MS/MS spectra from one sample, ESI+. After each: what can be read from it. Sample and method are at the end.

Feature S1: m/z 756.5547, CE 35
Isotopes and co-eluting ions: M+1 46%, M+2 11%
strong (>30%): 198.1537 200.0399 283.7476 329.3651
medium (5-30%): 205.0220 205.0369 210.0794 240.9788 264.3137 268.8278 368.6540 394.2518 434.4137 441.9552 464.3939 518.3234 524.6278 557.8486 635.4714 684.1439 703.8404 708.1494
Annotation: Ion formula C42H79NO8P+; adduct and structure open. This scan alone may not settle the call. Observed at 349 s.

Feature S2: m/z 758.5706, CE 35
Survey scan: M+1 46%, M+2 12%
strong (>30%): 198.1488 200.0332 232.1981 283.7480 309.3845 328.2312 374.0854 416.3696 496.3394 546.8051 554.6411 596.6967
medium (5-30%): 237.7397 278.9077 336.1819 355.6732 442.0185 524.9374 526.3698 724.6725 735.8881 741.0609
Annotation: Ion formula C42H81NO8P+; adduct and structure open. This scan alone may not settle the call. Much of the strong signal is not assigned to this ion. Observed at 424 s.

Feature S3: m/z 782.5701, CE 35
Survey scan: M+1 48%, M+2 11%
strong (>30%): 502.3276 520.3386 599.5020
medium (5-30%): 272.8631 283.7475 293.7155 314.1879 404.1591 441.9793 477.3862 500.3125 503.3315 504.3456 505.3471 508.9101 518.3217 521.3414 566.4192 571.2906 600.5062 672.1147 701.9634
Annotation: Main product ions: 599.5020 C39H67O4+, 520.3386 C26H51NO7P+, 502.3276 C26H49NO6P+. Tentative composition C44H81NO8P+. (p = 0.57). Observed at 359 s.

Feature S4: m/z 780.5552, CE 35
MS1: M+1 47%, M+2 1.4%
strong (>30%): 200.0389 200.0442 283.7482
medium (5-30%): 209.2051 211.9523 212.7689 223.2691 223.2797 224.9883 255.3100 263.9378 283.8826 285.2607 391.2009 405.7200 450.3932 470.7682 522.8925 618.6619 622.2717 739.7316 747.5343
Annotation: Ion formula C44H79NO8P+; adduct and structure open. This scan alone may not settle the call. Much of the strong signal is not assigned to this ion. Observed at 343 s.

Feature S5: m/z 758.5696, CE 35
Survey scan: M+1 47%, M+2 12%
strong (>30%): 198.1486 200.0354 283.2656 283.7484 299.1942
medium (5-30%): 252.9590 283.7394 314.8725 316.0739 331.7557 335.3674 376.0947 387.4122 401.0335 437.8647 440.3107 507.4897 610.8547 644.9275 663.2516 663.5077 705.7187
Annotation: Ion formula C42H81NO8P+; adduct and structure open. This scan alone may not settle the call. Observed at 413 s.

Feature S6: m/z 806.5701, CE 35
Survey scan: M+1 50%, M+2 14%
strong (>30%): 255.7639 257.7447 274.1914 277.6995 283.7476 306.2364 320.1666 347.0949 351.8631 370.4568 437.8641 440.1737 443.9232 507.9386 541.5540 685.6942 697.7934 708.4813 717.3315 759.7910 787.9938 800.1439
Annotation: Ion formula C46H81NO8P+; adduct and structure open. This scan alone may not settle the call. Much of the strong signal is not assigned to this ion. Observed at 326 s.

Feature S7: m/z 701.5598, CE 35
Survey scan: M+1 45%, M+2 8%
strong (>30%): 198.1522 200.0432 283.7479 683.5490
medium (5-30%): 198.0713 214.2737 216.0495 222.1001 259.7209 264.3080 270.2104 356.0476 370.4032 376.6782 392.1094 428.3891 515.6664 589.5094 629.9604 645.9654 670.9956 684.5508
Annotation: Ion formula C39H78N2O6P+; adduct and structure open. This scan alone may not settle the call. Observed at 315 s.

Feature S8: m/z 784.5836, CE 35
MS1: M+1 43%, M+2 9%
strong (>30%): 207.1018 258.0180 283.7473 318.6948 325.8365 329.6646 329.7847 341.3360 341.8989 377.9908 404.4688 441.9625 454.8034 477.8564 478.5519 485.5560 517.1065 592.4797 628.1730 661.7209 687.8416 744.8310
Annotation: Tentative composition C44H83NO8P+. Much of the strong signal is not assigned to this ion. Observed at 421 s.

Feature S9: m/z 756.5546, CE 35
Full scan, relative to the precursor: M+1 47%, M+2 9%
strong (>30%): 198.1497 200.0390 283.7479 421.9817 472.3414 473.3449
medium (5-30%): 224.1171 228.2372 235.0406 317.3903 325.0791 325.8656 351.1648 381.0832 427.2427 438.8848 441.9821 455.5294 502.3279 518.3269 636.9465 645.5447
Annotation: Ion formula C42H79NO8P+; adduct and structure open. This scan alone may not settle the call. Observed at 342 s.

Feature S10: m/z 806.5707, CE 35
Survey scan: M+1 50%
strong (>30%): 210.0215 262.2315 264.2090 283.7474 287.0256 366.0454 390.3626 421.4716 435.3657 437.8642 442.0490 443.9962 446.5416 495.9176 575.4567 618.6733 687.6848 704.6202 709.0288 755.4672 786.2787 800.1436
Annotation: Ion formula C46H81NO8P+; adduct and structure open. This scan alone may not settle the call. Much of the strong signal is not assigned to this ion. Observed at 381 s.

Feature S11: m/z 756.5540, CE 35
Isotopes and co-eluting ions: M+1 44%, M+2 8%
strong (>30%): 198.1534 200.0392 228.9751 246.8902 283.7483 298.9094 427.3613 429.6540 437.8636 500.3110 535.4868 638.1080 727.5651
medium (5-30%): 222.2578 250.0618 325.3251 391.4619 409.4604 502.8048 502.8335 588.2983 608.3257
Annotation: Fragment formulas: 500.3110 C26H47NO6P+, 250.0618 C12H13NO3P+. Tentative composition C42H79NO8P+. Much of the strong signal is not assigned to this ion. Observed at 373 s.

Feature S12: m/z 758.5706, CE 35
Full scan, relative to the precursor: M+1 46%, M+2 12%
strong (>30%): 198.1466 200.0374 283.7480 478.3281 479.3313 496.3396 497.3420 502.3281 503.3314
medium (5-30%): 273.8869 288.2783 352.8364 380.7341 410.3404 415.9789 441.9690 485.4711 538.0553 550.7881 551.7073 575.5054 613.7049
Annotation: Ion formula C42H81NO8P+; adduct and structure open. This scan alone may not settle the call. Much of the strong signal is not assigned to this ion. Observed at 426 s.

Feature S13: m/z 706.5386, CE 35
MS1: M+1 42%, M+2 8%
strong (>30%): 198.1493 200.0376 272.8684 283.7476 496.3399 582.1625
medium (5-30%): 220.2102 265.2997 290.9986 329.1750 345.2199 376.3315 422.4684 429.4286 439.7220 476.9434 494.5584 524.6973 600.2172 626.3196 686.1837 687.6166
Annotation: Ion formula C38H77NO8P+; adduct and structure open. This scan alone may not settle the call. Much of the strong signal is not assigned to this ion. Observed at 393 s.

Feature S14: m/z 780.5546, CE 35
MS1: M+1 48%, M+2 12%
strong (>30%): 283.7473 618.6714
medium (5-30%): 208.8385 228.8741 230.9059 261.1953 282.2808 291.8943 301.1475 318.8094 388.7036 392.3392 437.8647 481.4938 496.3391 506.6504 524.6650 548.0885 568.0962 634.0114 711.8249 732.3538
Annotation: Tentative composition C44H79NO8P+. Much of the strong signal is not assigned to this ion. Observed at 335 s.

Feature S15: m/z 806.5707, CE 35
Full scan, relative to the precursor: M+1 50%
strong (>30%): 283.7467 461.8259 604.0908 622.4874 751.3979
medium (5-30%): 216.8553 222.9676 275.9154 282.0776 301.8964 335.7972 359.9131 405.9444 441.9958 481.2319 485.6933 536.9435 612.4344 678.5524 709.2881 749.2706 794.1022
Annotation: Ion formula C46H81NO8P+; adduct and structure open. This scan alone may not settle the call. Much of the strong signal is not assigned to this ion. Observed at 377 s.

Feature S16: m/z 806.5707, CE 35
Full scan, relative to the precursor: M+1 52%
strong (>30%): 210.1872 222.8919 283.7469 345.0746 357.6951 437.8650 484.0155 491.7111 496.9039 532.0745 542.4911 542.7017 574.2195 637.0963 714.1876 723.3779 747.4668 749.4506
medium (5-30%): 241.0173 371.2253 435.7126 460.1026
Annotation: Ion formula C46H81NO8P+; adduct and structure open. This scan alone may not settle the call. Much of the strong signal is not assigned to this ion. Observed at 372 s.

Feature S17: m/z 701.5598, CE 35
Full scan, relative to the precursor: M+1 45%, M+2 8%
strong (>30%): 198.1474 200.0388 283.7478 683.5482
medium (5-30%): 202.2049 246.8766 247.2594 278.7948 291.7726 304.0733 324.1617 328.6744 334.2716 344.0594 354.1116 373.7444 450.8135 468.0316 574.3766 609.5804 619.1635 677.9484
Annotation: Ion formula C39H78N2O6P+; adduct and structure open. This scan alone may not settle the call. Observed at 309 s.

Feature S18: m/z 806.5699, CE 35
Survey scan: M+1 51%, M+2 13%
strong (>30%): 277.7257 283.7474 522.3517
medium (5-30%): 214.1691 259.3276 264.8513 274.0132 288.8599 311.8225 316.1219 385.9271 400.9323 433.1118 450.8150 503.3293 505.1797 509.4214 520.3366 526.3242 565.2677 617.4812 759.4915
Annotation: Assigned ions: 509.4214 C31H57O5+, 503.3293 C30H48O4P+. Tentative composition C46H81NO8P+. Much of the strong signal is not assigned to this ion. Observed at 337 s.

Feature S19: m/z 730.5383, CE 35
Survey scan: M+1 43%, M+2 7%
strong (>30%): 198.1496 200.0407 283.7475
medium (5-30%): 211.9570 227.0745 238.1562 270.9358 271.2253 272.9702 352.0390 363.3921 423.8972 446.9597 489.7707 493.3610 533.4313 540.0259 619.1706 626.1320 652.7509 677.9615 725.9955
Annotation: Assigned ions: 271.2253 C16H31O3+, 238.1562 C10H25NO3P+, 198.1496 C11H20NO2+. Tentative composition C40H77NO8P+. Much of the strong signal is not assigned to this ion. Observed at 330 s.

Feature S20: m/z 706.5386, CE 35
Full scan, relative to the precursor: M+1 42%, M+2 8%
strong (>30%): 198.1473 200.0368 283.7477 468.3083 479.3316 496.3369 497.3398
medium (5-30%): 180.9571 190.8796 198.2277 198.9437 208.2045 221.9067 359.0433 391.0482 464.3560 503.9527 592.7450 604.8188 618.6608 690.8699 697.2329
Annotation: Ion formula C38H77NO8P+; adduct and structure open. This scan alone may not settle the call. Much of the strong signal is not assigned to this ion. Observed at 394 s.

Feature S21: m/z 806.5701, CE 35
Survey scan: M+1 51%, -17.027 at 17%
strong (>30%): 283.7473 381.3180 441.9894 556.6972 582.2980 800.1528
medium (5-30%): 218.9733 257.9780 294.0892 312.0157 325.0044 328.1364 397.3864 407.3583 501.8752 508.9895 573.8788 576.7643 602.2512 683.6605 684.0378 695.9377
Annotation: Ion formula C46H81NO8P+; adduct and structure open. This scan alone may not settle the call. Much of the strong signal is not assigned to this ion. Observed at 366 s.

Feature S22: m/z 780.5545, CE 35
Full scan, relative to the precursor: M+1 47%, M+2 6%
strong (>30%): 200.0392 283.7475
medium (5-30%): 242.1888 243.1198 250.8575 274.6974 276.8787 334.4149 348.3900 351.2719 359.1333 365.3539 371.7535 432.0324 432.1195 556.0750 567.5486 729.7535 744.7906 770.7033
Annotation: Ion formula C44H79NO8P+; adduct and structure open. This scan alone may not settle the call. Much of the strong signal is not assigned to this ion. Observed at 320 s.

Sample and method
MS platform: Thermo LTQ XL
Method: reversed phase C18 UPLC, LTQ XL
Run type: pooled QC
This injection: material: Lung; chromatography: Reversed phase; ACQUITY UPLC BEH C18 (50 x 2.1mm,1.7um)
Data set: Tissue Lipidomic Profiling for Detection of Non-Small Cell Lung Cancer
